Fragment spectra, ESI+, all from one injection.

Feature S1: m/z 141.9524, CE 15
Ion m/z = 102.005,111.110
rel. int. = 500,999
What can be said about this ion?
Reads as inorganic or metal-containing ion. A better scan would help confirm this. (p = 0.78). Observed at 0.6 min.

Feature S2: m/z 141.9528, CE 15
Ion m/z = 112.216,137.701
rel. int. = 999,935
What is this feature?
Reads as inorganic or metal-containing ion. A better scan would help confirm this. (p = 0.73). Observed at 0.7 min.

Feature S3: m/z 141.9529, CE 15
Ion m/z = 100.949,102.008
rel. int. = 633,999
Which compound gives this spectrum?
Reads as inorganic or metal-containing ion. A better scan would help confirm this. (p = 0.77). Observed at 0.7 min.

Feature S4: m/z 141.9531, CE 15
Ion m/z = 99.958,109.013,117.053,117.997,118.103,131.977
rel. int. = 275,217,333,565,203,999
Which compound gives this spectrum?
Reads as inorganic or metal-containing ion. A better scan would help confirm this. (p = 0.77). Observed at 0.8 min.

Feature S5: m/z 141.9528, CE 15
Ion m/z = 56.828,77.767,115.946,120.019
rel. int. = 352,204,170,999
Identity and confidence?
Reads as inorganic or metal-containing ion. A better scan would help confirm this. (p = 0.75). Observed at 0.8 min.

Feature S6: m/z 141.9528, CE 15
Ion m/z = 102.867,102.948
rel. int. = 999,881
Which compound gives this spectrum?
Reads as inorganic or metal-containing ion. A better scan would help confirm this. (p = 0.75). Observed at 0.8 min.

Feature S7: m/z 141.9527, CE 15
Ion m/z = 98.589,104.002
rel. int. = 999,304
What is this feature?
Reads as inorganic or metal-containing ion. A better scan would help confirm this. (p = 0.78). Observed at 3.0 min.

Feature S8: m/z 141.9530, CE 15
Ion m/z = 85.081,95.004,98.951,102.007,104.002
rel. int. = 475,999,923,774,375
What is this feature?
Reads as inorganic or metal-containing ion. A better scan would help confirm this. (p = 0.71). Observed at 3.1 min.

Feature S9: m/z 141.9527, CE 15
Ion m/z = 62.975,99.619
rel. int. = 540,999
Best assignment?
Reads as inorganic or metal-containing ion. A better scan would help confirm this. (p = 0.78). Observed at 3.1 min.

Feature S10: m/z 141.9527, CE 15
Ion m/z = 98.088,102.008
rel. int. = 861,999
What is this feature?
Reads as inorganic or metal-containing ion. A better scan would help confirm this. (p = 0.78). Observed at 3.1 min.

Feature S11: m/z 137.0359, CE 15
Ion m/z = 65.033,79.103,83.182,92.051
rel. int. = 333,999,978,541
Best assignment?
Ion formula probably C4H10O3P+. Much of the strong signal is not assigned to this ion. Observed at 8.4 min.

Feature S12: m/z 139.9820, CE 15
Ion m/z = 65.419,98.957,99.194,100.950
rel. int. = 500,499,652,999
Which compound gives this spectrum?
Reads as inorganic or metal-containing ion. A better scan would help confirm this. (p = 0.78). Observed at 9.6 min.

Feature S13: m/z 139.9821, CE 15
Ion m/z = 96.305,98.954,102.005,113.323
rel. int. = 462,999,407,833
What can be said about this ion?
Reads as inorganic or metal-containing ion. A better scan would help confirm this. (p = 0.78). Observed at 9.8 min.

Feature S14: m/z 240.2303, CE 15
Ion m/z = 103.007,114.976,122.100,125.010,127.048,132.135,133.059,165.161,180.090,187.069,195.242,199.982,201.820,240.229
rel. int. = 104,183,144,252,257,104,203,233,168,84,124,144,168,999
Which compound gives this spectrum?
The ion is C15H30NO+. A better scan would help confirm this. Much of the strong signal is not assigned to this ion. Observed at 9.8 min.

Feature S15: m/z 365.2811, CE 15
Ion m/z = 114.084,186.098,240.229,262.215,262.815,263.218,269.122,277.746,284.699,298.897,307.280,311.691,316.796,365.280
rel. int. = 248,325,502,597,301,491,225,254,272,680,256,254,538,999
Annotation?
The ion is C19H38N2NaO3+. This ion alone may not settle the call. Observed at 9.9 min.

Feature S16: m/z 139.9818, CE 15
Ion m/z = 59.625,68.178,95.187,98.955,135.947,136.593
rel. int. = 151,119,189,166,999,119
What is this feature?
Reads as inorganic or metal-containing ion. A better scan would help confirm this. (p = 0.77). Observed at 9.9 min.

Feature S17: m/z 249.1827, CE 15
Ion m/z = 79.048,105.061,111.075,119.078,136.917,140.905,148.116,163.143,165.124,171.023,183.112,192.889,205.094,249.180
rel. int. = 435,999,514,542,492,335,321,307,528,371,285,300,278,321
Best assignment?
No confident formula. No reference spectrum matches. Observed at 9.9 min.

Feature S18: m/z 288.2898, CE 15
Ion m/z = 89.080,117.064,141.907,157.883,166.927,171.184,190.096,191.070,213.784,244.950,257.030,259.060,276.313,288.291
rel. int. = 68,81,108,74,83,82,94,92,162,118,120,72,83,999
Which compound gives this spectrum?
No confident formula. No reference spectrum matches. Observed at 10.0 min.

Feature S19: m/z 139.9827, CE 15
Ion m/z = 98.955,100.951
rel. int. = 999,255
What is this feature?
Reads as inorganic or metal-containing ion. A better scan would help confirm this. (p = 0.78). Observed at 10.2 min.

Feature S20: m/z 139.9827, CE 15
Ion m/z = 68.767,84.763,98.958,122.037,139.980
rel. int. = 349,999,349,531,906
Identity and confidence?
Reads as inorganic or metal-containing ion. A better scan would help confirm this. (p = 0.78). Observed at 10.2 min.

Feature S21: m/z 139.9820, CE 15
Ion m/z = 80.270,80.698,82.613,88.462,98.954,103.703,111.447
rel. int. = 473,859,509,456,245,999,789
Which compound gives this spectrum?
Reads as inorganic or metal-containing ion. A better scan would help confirm this. (p = 0.78). Observed at 10.2 min.

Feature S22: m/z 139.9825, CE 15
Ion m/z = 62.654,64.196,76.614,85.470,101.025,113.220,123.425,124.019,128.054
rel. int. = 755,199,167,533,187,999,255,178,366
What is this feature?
Reads as inorganic or metal-containing ion. A better scan would help confirm this. (p = 0.72). Observed at 10.3 min.

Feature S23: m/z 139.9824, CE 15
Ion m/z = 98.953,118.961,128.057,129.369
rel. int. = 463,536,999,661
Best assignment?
Reads as inorganic or metal-containing ion. A better scan would help confirm this. (p = 0.78). Observed at 10.3 min.

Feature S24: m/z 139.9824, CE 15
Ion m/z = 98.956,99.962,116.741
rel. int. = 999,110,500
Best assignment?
Reads as inorganic or metal-containing ion. A better scan would help confirm this. (p = 0.78). Observed at 10.3 min.

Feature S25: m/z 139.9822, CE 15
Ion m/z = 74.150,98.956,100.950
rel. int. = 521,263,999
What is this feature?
Reads as inorganic or metal-containing ion. A better scan would help confirm this. (p = 0.78). Observed at 10.3 min.

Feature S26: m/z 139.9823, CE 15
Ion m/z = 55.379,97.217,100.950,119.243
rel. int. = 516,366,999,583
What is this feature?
Reads as inorganic or metal-containing ion. A better scan would help confirm this. (p = 0.78). Observed at 10.3 min.

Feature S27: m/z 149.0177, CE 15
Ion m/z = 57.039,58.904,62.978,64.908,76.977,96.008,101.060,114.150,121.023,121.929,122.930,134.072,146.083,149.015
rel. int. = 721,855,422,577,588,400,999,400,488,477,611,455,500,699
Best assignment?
Losses from the precursor: CO to 121.023. No confident formula. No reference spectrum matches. Observed at 10.4 min.

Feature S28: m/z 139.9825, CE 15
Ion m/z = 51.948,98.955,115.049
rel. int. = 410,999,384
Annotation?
Reads as inorganic or metal-containing ion. A better scan would help confirm this. (p = 0.78). Observed at 10.4 min.

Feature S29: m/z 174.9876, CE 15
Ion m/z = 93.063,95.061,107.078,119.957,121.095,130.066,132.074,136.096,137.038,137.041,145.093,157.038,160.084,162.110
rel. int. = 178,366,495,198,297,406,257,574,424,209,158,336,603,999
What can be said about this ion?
No confident formula. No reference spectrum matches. Observed at 10.4 min.

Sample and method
MS platform: Waters SYNAPT G2-S
